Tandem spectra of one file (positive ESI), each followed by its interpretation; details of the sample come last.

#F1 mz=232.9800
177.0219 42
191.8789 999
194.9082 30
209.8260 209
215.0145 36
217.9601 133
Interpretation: Likely inorganic or metal-containing ion. A better scan would help confirm this. Elutes at 537 s. CE 35.

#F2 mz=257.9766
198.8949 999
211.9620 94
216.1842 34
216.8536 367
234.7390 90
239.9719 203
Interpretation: Likely inorganic or metal-containing ion. Elutes at 566 s. CE 35.

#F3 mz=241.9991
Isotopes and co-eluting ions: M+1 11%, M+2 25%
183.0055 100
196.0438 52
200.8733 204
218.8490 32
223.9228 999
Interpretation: Likely inorganic or metal-containing ion. Elutes at 559 s. CE 35.

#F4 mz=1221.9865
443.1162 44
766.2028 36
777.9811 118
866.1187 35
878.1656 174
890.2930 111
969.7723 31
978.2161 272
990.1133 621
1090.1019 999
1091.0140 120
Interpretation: Ion formula probably C75H134N2O8P+. Some main peaks are unassigned, so the spectrum may be mixed. Elutes at 515 s. CE 35.

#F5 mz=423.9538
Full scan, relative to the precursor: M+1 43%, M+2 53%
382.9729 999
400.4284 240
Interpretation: Likely inorganic or metal-containing ion. A better scan would help confirm this. Elutes at 563 s. CE 35.

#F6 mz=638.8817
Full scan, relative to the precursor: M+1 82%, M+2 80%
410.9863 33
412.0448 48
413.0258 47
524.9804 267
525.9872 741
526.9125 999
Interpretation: Likely inorganic or metal-containing ion. Elutes at 581 s. CE 35.

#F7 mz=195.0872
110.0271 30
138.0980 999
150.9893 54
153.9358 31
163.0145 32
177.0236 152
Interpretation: Ion formula probably C8H11N4O2+. A better scan would help confirm this. Some main peaks are unassigned, so the spectrum may be mixed. Elutes at 510 s. CE 35.

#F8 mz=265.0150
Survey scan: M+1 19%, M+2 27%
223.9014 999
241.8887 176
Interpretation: Likely inorganic or metal-containing ion. A better scan would help confirm this. Elutes at 555 s. CE 35.

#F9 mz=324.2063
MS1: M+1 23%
212.1896 35
268.1453 999 C16H18N3O+ loss of C4H8
Interpretation: Ion formula probably C20H26N3O+. A better scan would help confirm this. Elutes at 521 s. CE 35.

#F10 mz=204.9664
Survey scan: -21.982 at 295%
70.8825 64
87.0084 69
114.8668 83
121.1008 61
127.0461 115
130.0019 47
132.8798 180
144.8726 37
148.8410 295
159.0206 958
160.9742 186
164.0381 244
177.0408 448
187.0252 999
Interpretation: Unassigned. Elutes at 551 s. CE 35.

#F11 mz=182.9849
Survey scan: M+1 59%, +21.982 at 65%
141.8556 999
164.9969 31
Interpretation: Likely inorganic or metal-containing ion. Elutes at 544 s. CE 35.

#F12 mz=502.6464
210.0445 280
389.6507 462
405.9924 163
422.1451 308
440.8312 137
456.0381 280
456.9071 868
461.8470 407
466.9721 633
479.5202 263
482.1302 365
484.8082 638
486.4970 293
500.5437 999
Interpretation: Likely inorganic or metal-containing ion. The spectrum may be mixed. Elutes at 514 s. CE 35.

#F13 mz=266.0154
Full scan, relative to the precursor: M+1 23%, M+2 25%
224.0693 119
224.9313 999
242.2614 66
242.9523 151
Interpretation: Likely inorganic or metal-containing ion. Elutes at 566 s. CE 35.

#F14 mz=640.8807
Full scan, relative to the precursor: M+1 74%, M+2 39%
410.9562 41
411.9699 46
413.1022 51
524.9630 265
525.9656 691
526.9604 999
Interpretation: Likely inorganic or metal-containing ion. Elutes at 582 s. CE 35.

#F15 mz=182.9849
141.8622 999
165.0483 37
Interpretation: Likely inorganic or metal-containing ion. The spectrum may be mixed. Elutes at 508 s. CE 35.

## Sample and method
Listed for the study as a whole: Petroselinum crispum, blank sample
Mass spectrometer: LTQ-FT (Thermo Fisher Scientific)
Sample metadata: organism: Petroselinum crispum; tissue: shoot; cultivar: Paramount
Study: LC-MS analysis of parsley
Repository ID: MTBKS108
